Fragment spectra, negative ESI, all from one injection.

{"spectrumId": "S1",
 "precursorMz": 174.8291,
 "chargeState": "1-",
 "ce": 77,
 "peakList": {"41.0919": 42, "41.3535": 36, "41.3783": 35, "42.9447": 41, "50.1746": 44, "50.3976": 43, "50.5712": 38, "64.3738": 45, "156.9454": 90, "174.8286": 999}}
Reads as inorganic or metal-containing ion. A better scan would help confirm this. (p = 0.78). RT 7.4 min.

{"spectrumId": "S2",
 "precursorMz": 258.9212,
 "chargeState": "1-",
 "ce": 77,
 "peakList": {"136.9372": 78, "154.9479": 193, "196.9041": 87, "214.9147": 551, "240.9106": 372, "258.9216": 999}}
Reads as inorganic or metal-containing ion. (p = 0.80). RT 7.5 min.

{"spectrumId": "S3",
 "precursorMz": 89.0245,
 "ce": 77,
 "peakList": {"40.6889": 57, "43.0190": [394, "C2H3O-"], "43.2946": 57, "61.4281": 60, "89.0246": [999, "C3H5O3- (precursor)"]}}
The ion is C3H5O3-. A better scan would help confirm this. (p = 0.98). RT 7.5 min.

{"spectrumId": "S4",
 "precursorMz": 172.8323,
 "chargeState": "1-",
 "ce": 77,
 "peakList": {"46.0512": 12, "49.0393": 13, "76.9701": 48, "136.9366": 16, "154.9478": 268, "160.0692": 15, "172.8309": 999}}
Reads as inorganic or metal-containing ion. A better scan would help confirm this. (p = 0.78). RT 7.4 min.

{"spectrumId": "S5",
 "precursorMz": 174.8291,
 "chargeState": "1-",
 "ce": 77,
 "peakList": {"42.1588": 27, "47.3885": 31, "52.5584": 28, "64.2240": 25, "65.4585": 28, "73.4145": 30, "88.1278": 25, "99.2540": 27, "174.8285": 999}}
Reads as inorganic or metal-containing ion. A better scan would help confirm this. (p = 0.78). RT 7.4 min.

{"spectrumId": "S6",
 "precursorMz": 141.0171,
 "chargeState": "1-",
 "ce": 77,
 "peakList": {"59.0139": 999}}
Reads as salt cluster ion (C4H6O4Na-). A better scan would help confirm this. (p = 0.95). RT 7.4 min.

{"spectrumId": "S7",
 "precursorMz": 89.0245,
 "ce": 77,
 "peakList": {"43.0190": [438, "C2H3O-"], "76.0111": 79, "89.0245": [999, "C3H5O3- (precursor)"]}}
The ion is C3H5O3-. A better scan would help confirm this. (p = 0.98). RT 7.4 min.

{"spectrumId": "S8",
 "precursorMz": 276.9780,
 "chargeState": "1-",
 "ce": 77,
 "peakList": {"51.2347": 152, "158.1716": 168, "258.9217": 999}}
Reads as inorganic or metal-containing ion. A better scan would help confirm this. (p = 0.78). RT 7.4 min.

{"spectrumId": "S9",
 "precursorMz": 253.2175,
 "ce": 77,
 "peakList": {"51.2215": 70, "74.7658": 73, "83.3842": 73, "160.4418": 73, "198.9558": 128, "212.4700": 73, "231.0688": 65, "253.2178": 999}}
The ion is C16H29O2-. A better scan would help confirm this. The spectrum may be mixed. RT 7.4 min.

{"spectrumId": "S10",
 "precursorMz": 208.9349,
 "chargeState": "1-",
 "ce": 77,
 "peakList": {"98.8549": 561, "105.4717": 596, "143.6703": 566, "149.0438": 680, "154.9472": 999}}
Ion formula probably C5H3Cl2N2OS-. A better scan would help confirm this. Much of the strong signal is not assigned to this ion. RT 7.4 min.

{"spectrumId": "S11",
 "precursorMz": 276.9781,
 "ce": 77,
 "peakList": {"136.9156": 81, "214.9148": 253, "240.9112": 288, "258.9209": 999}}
Reads as inorganic or metal-containing ion. (p = 0.80). RT 7.4 min.

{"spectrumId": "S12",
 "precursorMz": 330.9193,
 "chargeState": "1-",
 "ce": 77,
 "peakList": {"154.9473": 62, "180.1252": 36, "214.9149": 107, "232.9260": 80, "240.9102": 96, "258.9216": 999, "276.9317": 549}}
Reads as inorganic or metal-containing ion. (p = 0.80). RT 7.4 min.

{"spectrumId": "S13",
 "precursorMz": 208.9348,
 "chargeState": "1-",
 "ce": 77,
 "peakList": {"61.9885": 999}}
Reads as inorganic or metal-containing ion. A better scan would help confirm this. (p = 0.77). RT 7.4 min.

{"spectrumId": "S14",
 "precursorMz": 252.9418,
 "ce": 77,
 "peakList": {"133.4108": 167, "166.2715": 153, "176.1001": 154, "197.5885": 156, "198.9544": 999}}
Reads as inorganic or metal-containing ion. A better scan would help confirm this. (p = 0.78) The spectrum may be mixed. RT 7.4 min.

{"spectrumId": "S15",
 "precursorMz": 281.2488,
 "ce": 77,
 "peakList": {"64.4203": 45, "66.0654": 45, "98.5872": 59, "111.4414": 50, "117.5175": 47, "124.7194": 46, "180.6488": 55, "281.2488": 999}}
The ion is C18H33O2-. A better scan would help confirm this. RT 7.4 min.

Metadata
Sample origin: Escherichia coli
Mass spectrometer: Thermo Orbitrap Exploris 240
Run details: material: bacterial cell pellet; strain: clinical isolate; dose: 4x MIC; time: 2 h
Project: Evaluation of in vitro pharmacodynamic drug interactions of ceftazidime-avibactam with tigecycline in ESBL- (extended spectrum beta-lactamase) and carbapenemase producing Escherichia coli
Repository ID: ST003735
